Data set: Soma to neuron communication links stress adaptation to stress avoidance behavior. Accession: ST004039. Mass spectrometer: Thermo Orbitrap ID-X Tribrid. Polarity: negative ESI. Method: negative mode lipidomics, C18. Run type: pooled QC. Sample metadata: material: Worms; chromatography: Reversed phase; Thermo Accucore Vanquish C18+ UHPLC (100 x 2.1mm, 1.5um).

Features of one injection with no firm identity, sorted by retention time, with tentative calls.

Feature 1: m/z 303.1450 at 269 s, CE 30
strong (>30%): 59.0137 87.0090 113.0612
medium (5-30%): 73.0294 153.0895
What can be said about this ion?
Ion formula probably C14H23O7-. Confidence 0.57. The spectrum may be mixed.

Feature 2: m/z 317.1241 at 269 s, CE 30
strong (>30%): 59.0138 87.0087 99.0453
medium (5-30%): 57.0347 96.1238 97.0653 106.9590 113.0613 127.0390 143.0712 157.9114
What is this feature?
Ion formula probably C14H21O8-. Confidence 0.57. The spectrum may be mixed.

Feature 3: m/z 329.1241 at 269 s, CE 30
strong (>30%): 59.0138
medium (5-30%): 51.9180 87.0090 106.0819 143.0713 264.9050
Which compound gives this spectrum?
Ion formula C15H21O8-; adduct and structure open. This scan alone may not settle the call. Confidence 0.92. The spectrum may be mixed.

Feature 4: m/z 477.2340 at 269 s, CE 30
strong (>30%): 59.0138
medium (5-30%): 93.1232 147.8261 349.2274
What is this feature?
Ion formula probably C22H37O11-. This scan alone may not settle the call. Confidence 0.84. The spectrum may be mixed.

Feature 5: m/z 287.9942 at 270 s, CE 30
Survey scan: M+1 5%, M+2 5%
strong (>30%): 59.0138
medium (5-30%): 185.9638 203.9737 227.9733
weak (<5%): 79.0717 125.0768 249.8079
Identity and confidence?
Mass differences fit C2H4O2 to 227.9733. Formula candidates: C8H8N3O5P2- 0.55. Top candidate: [M-H]- of C8H9N3O5P2.

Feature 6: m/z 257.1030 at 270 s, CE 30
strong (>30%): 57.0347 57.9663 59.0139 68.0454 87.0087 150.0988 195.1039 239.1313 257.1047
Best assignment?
Ion formula probably C12H17O6-. Confidence 0.65. The spectrum may be mixed.

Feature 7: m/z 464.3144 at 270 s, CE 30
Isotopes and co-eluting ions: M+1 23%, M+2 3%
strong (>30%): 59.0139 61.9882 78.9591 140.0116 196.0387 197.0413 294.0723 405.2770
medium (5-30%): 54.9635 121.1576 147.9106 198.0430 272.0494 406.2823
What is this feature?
Ion formula probably C23H47NO6P-. Confidence 0.69.

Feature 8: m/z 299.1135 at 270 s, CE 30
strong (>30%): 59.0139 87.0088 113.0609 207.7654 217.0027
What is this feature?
Ion formula probably C14H19O7-. This scan alone may not settle the call. Confidence 0.88. The spectrum may be mixed.
